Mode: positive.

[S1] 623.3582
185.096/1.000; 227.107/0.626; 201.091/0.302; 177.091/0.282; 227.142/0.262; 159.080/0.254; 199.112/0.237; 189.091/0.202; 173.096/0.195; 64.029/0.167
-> No confident formula. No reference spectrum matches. Observed at 4.8 min.

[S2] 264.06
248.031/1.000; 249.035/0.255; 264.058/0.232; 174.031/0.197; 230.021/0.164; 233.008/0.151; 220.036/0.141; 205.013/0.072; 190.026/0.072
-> Ion formula probably C13H11O6+. What was isolated is the M+1 isotope of that ion. Estimated probability 0.55. Observed at 4.8 min.

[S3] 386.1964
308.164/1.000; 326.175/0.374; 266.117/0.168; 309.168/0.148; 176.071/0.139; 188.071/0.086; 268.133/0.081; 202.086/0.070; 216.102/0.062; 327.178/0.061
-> No confident formula. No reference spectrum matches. Observed at 4.8 min.

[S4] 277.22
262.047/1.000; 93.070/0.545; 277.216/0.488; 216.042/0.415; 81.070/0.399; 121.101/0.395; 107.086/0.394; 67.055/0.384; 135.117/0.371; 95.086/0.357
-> Low-mass fragments fit 67.055 C5H7+. No confident formula. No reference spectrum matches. Observed at 4.8 min.

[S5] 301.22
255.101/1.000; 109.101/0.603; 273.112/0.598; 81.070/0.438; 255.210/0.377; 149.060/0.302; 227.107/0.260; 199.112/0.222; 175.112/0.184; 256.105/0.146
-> Low-mass fragments fit 109.101 C8H13+, 81.070 C6H9+. No confident formula. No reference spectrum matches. Observed at 4.7 min.

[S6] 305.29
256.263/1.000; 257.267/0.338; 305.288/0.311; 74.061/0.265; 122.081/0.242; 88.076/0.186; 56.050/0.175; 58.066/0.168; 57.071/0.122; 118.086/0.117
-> Low-mass fragments fit 118.086 C5H12NO2+, 88.076 C4H10NO+, 74.061 C3H8NO+, 58.066 C3H8N+, 57.071 C4H9+, 56.050 C3H6N+. No confident formula. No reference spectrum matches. Observed at 4.8 min.

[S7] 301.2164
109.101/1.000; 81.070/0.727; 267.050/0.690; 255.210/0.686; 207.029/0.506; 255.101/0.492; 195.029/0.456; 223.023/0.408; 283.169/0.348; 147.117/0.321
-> Low-mass fragments fit 147.117 C11H15+, 109.101 C8H13+, 81.070 C6H9+. No confident formula. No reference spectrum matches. Observed at 4.8 min.

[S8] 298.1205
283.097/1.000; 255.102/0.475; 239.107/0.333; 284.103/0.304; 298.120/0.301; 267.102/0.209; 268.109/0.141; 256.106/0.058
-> No confident formula. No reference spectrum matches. Observed at 4.8 min.

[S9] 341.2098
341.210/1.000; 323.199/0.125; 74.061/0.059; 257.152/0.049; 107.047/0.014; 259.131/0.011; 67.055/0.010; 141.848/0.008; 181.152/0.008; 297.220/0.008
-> Low-mass fragments fit 74.061 C3H8NO+, 67.055 C5H7+. No confident formula. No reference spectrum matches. Observed at 4.9 min.

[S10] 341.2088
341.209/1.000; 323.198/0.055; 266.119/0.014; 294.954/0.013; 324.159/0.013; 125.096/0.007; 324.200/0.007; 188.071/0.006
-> No confident formula. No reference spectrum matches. Observed at 4.8 min.

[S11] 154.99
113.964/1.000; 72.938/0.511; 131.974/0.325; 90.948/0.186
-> Likely inorganic or metal-containing ion. Estimated probability 0.80. Observed at 4.8 min.

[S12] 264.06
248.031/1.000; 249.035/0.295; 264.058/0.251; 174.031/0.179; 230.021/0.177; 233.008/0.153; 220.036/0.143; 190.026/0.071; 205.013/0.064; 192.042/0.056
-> Ion formula probably C13H11O6+. What was isolated is the M+1 isotope of that ion. Estimated probability 0.55. Observed at 4.8 min.

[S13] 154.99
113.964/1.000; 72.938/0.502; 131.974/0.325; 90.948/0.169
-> Likely inorganic or metal-containing ion. Estimated probability 0.80. Observed at 4.8 min.

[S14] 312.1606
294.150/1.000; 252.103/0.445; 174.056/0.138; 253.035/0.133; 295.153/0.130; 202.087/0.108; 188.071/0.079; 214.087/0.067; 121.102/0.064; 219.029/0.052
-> No confident formula. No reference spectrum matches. Observed at 4.8 min.

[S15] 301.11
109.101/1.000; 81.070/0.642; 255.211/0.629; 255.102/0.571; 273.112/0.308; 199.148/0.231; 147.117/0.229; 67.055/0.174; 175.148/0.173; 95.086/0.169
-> Low-mass fragments fit 147.117 C11H15+, 109.101 C8H13+, 95.086 C7H11+, 81.070 C6H9+, 67.055 C5H7+. No confident formula. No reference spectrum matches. Observed at 4.8 min.

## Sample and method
Species: Euphorbiaceae
Acquired on: Q-Exactive Plus
Preparation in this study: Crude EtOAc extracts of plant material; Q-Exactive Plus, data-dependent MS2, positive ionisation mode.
Method: Q-Exactive Plus, ddMS2, positive mode
Extract: ethyl acetate
Setting: New Caledonia
Material: plant crude extract
Title: New Caledonian Euphorbiaceae part1
MassIVE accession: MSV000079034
